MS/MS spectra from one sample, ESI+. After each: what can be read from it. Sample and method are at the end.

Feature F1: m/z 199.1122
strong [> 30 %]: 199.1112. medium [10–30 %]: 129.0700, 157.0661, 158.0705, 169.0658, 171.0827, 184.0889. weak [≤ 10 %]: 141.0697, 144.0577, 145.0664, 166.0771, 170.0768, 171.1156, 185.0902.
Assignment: Ion formula C14H15O+; adduct and structure open. A better scan would help confirm this. tR 279 s.

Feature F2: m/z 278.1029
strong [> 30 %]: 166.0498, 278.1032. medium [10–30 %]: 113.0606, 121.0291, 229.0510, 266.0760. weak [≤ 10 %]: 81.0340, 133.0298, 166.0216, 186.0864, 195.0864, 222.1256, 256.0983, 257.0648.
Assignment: Candidate ion formulas, none certain: C14H16NO5+ 0.29. By mass alone: 81.0340 C5H5O+. tR 282 s.

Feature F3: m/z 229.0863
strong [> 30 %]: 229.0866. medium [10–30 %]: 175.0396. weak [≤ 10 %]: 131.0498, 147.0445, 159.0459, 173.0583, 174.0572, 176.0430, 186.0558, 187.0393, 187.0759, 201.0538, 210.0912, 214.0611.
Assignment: Likely formula C14H12O3 ([M+H]+, ion C14H13O3+). A better scan would help confirm this. Estimated probability 0.75. tR 283 s.

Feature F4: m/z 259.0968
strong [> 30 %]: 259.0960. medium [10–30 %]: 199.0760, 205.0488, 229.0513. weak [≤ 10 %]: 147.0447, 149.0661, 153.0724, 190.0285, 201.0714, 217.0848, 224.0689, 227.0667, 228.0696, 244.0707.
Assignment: Fragments: 199.0760 C13H11O2+, 147.0447 C9H7O2+. Ion formula probably C15H15O4+. tR 283 s.

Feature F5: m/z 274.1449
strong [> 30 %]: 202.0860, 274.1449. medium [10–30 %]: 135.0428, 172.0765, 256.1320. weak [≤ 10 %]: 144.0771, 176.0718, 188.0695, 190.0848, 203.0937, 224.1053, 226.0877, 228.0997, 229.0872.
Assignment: Main product ions: 229.0872 C14H13O3+, 202.0860 C12H12NO2+, 176.0718 C10H10NO2+, 172.0765 C11H10NO+. Likely formula C16H19NO3 ([M+H]+, ion C16H20NO3+). Estimated probability 0.71. tR 284 s.
Ranked candidates: 0.09 Edulinine, COc1c(CC(O)C(C)(C)O)c(=O)n(C)c2ccccc12 as [M+H-H2O]+; 0.07 OC1CCC23CCN(Cc4cc5c(cc42)OCO5)C3C1 as [M+H]+; 0.04 C=C(C)C(O)Cc1c(OC)c2ccccc2n(C)c1=O as [M+H]+; 0.04 Orijanone, COc1c(CC(=O)C(C)C)c(=O)n(C)c2ccccc12 as [M+H]+; 0.76 other

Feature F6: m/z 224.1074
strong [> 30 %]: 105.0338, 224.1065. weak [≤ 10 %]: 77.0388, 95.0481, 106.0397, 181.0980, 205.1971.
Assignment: Ion formula C15H14NO+; adduct and structure open. A better scan would help confirm this. Estimated probability 0.98. tR 284 s.

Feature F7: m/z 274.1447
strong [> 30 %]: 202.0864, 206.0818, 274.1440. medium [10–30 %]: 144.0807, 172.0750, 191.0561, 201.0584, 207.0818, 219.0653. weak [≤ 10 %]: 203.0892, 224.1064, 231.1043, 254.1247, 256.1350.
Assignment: Fragment formulas: 206.0818 C11H12NO3+, 202.0864 C12H12NO2+. Ion formula C16H20NO3+; adduct and structure open. tR 286 s.

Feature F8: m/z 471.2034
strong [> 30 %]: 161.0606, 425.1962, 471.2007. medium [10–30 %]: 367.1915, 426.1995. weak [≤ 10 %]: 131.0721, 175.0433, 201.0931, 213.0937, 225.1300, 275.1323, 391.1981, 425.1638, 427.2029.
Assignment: Ion formula C26H31O8+; adduct and structure open. A better scan would help confirm this. tR 286 s.

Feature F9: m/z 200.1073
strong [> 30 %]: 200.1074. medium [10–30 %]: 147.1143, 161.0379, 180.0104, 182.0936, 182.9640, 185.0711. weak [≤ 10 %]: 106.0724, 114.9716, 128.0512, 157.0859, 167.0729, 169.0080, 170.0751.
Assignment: Ion formula C13H14NO+; adduct and structure open. A better scan would help confirm this. tR 287 s.

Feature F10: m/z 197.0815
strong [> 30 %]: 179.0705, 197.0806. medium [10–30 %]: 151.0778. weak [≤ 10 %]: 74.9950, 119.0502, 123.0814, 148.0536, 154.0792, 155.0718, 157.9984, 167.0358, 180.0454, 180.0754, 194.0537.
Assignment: Likely formula C10H12O4 ([M+H]+, ion C10H13O4+). A better scan would help confirm this. Estimated probability 0.87. tR 295 s.
Ranked candidates for C10H12O4 [M+H]+: 0.21 Xanthoxylin, COc1cc(O)c(C(C)=O)c(OC)c1; 0.05 2',6'-Dimethoxy-4'-hydroxyacetophenone, COc1cc(O)cc(OC)c1C(C)=O; 0.03 Ebracteolata cpd B, COc1cc(O)c(C)c(O)c1C(C)=O; 0.71 other

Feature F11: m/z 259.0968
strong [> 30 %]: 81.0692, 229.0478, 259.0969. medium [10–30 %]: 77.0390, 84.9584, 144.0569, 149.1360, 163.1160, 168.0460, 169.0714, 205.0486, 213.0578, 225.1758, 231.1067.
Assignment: Ion formula C15H15O4+; adduct and structure open. A better scan would help confirm this. tR 296 s.

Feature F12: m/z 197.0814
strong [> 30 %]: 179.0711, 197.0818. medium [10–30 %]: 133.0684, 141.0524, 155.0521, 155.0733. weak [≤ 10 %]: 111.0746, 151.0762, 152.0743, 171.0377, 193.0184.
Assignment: Main product ions: 179.0711 C10H11O3+, 151.0762 C9H11O2+. [M+H]+ of C10H12O4; best candidate, uncertain: Xanthoxylin, COc1cc(O)c(C(C)=O)c(OC)c1. tR 296 s.

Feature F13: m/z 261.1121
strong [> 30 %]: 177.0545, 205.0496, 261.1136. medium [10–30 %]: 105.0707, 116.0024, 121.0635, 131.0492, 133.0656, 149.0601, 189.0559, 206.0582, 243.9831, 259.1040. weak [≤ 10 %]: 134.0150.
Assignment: Likely formula C15H16O4 ([M+H]+, ion C15H17O4+). Estimated probability 0.83. tR 298 s.
Ranked candidates for C15H16O4 [M+H]+: 0.07 6-hydroxy-7-methoxy-3-(3-methylbut-2-enyl)chromen-2-one, COc1cc2oc(=O)c(CC=C(C)C)cc2cc1O; 0.06 5-hydroxy-7-methoxy-6-(3-methylbut-2-enyl)chromen-2-one, COc1cc2oc(=O)ccc2c(O)c1CC=C(C)C; 0.04 Apigravin, COc1c(O)c(CC=C(C)C)cc2ccc(=O)oc12; 0.83 other

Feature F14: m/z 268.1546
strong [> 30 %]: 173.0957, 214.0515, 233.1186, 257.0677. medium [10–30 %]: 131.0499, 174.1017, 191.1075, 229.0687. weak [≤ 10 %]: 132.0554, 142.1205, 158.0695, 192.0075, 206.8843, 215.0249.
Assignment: Peaks explained: 233.1186 C14H17O3+, 173.0957 C12H13O+. Ion formula probably C14H22NO4+. Estimated probability 0.68. tR 298 s.

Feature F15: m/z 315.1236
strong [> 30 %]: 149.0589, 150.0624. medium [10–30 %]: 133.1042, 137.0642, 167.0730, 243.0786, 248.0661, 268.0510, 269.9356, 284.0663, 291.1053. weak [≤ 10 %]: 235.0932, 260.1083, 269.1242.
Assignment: Ion formula probably C18H19O5+. A better scan would help confirm this. tR 300 s.

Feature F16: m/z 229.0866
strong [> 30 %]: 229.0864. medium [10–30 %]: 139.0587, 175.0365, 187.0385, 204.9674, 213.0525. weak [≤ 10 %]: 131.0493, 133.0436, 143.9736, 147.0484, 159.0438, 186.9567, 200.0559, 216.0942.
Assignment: Fragment formulas: 187.0385 C11H7O3+, 159.0438 C10H7O2+, 131.0493 C9H7O+. Ion formula C14H13O3+; adduct and structure open. tR 301 s.

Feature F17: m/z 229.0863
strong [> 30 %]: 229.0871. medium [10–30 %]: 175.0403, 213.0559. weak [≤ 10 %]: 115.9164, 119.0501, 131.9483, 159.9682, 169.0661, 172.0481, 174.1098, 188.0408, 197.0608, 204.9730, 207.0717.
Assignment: Ion formula C14H13O3+; adduct and structure open. A better scan would help confirm this. tR 302 s.

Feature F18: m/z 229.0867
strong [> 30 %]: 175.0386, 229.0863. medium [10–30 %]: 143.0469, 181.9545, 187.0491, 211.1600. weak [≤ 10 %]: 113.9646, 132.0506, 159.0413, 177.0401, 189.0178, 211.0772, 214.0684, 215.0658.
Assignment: Ion formula C14H13O3+; adduct and structure open. tR 303 s.

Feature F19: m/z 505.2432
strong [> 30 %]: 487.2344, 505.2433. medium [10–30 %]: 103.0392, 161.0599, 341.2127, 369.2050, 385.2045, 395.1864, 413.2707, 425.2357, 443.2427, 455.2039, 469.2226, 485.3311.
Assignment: Fragments: 487.2344 C27H35O8+, 443.2427 C26H35O6+, 341.2127 C22H29O3+, 161.0599 C10H9O2+. Likely formula C27H36O9 ([M+H]+, ion C27H37O9+). tR 304 s.

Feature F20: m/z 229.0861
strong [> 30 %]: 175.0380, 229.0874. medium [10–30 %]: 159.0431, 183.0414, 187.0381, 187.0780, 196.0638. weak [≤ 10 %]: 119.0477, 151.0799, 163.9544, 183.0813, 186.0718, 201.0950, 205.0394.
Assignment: Ion formula probably C14H13O3+. tR 304 s.

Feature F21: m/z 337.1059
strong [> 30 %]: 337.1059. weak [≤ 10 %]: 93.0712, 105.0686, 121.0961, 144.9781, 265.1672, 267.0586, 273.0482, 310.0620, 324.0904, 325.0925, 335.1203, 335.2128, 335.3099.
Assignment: Ion formula probably C18H18NaO5+. Another ion of the same compound would help confirm this. tR 306 s.

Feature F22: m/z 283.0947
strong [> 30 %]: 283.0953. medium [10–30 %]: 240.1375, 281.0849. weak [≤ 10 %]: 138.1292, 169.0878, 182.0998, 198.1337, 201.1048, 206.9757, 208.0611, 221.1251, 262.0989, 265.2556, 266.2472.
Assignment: Ion formula C15H16NaO4+; adduct and structure open. Another ion of the same compound would help confirm this. tR 306 s.

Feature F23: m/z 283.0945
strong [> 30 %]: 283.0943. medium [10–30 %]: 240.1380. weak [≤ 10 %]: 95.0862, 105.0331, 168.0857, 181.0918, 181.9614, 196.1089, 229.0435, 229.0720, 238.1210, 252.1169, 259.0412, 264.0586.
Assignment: Ion formula C15H16NaO4+; adduct and structure open. Another ion of the same compound would help confirm this. tR 307 s.

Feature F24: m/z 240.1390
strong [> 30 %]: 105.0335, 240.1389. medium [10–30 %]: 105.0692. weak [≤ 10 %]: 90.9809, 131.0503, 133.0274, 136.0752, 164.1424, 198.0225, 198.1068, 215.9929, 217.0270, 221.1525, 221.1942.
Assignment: Main product ions: 105.0692 C8H9+, 105.0335 C7H5O+. Ion formula probably C16H18NO+. Estimated probability 0.63. tR 308 s.

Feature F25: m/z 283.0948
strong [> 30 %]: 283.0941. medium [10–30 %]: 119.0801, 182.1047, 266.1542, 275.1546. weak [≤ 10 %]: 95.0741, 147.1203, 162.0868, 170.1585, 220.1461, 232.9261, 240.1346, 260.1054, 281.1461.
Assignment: Ion formula C15H16NaO4+; adduct and structure open. Another ion of the same compound would help confirm this. tR 308 s.

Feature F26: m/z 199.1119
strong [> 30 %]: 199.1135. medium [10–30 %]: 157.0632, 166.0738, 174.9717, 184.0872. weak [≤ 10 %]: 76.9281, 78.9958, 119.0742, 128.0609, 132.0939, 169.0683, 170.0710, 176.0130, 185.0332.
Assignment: Ion formula C14H15O+; adduct and structure open. A better scan would help confirm this. tR 308 s.

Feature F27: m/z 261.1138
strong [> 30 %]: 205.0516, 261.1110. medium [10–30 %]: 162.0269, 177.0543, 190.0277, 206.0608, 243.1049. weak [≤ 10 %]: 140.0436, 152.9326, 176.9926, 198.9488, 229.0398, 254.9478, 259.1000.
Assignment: Neutral losses: C4H8 to 205.0516. tR 310 s.

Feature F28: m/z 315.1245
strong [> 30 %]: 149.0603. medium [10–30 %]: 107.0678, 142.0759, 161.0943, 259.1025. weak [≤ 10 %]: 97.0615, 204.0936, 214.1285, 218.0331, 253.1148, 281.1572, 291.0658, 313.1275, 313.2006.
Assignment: Likely Diethylene glycol dibenzoate, O=C(OCCOCCOC(=O)c1ccccc1)c1ccccc1 (C18H18O5, [M+H]+). A better scan would help confirm this. Estimated probability 0.82. tR 310 s.
Ranked candidates for C18H18O5 [M+H]+: 0.82 Diethylene glycol dibenzoate, O=C(OCCOCCOC(=O)c1ccccc1)c1ccccc1; 0.18 other

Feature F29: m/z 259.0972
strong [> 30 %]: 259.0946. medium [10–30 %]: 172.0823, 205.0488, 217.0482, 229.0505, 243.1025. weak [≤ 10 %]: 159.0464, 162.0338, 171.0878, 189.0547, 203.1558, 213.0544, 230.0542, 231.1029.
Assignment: Neutral losses: CO to 231.1029, C2H6O to 213.0544. By mass alone: 171.0878 C6H11N4O2+. tR 311 s.

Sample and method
Organism or sample type: Citrus sinensis
Instrument: maXis 4G
Preparation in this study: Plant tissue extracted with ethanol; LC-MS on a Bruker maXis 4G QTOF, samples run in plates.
Genotype: rootstock: Swingle
Material: Roots
Strain: Valencia
Hlb disease rating: 2.5
Health: Unclassified
Data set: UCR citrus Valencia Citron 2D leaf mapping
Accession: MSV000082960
